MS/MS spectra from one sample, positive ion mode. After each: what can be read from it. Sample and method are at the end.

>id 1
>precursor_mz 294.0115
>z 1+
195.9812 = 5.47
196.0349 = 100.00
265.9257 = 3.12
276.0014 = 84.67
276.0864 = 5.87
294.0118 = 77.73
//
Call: Mass differences fit H2O to 276.0014, H3PO4 to 196.0349. Candidate ion formulas, none certain: C7H9N3O8P+ 0.13. RT 480 s.

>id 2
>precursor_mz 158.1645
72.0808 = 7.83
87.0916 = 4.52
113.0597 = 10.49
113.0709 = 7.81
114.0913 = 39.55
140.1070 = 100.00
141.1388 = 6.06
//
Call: No annotation. RT 564 s.

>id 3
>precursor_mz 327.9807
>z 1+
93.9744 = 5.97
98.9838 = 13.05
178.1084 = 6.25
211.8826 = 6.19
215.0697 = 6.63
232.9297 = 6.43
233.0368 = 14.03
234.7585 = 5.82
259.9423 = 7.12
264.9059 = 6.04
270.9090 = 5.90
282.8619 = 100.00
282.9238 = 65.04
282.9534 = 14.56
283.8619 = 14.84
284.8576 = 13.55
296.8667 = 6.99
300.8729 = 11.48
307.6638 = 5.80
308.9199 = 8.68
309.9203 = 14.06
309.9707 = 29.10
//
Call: Reads as inorganic or metal-containing ion. RT 472 s.

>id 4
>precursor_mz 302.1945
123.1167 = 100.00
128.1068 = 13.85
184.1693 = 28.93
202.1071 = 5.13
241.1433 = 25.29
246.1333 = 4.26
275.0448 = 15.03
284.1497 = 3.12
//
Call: Likely formula C15H27NO5 ([M+H]+, ion C15H28NO5+). Likely class: Fatty Acyls. RT 547 s.
Ranked candidates for C15H27NO5 [M+H]+: 0.18 CC1(C)CC(OC(=O)CCC(=O)O)CC(C)(C)N1CCO; 0.08 CC1(C)CC(O)CC(C)(C)N1CCOC(=O)CCC(=O)O; 0.04 CCON1C(C)(C)CC(OC(=O)CCC(=O)O)CC1(C)C; 0.04 CC(O)N1C(C)(C)CC(OC(=O)CCC(=O)O)CC1(C)C; 0.66 not listed
Annotated peaks: 123.1167 = C9H15+ (C6H13NO5 lost); 128.1068 = C7H14NO+ (C8H14O4 lost); 184.1693 = C11H22NO+ (C4H6O4 lost); 202.1071 = C9H16NO4+ (C6H12O lost); 241.1433 = C13H21O4+ (C2H7NO lost); 246.1333 = C11H20NO5+ (C4H8 lost)

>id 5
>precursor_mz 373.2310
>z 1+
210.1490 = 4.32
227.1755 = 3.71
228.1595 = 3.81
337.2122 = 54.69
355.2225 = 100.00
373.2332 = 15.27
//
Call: Likely formula C18H32N2O6 ([M+H]+, ion C18H33N2O6+). RT 551 s.
Ranked candidates for C18H32N2O6 [M+H]+: 0.23 O=C(O)CCCCC(=O)NCCCCCCNC(=O)CCCCC(=O)O; 0.13 O=C(O)CCCCCNC(=O)CCCCCNC(=O)CCCCC(=O)O (in silico); 0.64 not listed
Annotated peaks: 210.1490 = C12H20NO2+ (C6H13NO4 lost); 337.2122 = C18H29N2O4+ (2 H2O lost); 355.2225 = C18H31N2O5+ (H2O lost); 373.2332 = C18H33N2O6+ precursor

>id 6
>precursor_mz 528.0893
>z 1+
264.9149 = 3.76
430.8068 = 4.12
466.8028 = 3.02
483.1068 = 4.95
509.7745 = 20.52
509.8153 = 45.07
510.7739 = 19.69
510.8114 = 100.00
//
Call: Reads as inorganic or metal-containing ion. RT 478 s.

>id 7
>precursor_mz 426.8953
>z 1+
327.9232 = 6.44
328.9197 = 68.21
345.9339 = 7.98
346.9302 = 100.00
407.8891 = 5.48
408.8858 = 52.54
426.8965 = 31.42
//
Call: Reads as inorganic or metal-containing ion. RT 473 s.

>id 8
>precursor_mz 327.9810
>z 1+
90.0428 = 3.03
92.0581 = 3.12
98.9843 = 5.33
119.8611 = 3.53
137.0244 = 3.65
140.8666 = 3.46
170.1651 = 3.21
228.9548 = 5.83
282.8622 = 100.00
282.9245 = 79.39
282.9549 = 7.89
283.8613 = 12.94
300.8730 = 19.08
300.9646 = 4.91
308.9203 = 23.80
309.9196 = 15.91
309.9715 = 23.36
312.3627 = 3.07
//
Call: Reads as inorganic or metal-containing ion. RT 514 s.

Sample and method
Source given for the study: environmental samples
Mass spectrometer: LTQ Orbitrap Velos Pro
Microcosm type: biotic
Health: hydraulic fracturing unimpacted
Time: day 21
Setting: West Elk stream
Treatment: DBNPA biocide
Material: stream water
Project: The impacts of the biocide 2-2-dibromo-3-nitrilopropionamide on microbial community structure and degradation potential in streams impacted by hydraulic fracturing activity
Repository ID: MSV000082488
